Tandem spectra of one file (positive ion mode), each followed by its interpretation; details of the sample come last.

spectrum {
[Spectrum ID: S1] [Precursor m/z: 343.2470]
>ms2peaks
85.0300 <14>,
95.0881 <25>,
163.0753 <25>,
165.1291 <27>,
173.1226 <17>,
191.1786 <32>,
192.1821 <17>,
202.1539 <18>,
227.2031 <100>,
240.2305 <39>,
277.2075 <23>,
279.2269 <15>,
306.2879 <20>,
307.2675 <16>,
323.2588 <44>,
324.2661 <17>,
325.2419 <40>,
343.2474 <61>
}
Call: Best ion formula, uncertain: C19H35O5+. This scan alone may not settle the call. Much of the strong signal is not assigned to this ion. Eluted at 5.1 min.

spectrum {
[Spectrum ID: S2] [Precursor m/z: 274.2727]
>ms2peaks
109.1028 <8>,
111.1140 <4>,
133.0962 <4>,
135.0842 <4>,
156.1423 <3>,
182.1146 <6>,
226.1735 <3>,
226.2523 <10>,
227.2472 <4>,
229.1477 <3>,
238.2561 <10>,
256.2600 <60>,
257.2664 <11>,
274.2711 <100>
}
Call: Best ion formula, uncertain: C16H36NO2+. Eluted at 5.1 min.

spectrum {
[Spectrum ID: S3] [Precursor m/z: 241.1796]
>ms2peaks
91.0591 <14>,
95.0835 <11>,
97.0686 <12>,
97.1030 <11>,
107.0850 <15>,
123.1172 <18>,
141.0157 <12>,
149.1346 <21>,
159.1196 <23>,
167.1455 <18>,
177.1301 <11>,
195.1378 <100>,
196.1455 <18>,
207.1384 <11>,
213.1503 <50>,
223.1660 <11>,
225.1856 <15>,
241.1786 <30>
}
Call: The ion is C14H25O3+. This scan alone may not settle the call. Eluted at 5.2 min.

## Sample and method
Species: Homo sapiens
Acquired on: maXis
Preparation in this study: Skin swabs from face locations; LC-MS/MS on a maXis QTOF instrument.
Sample: treatment: Colgate facial cleanser; material: facial skin swab; time: day 1, 24 hours after first use
Project: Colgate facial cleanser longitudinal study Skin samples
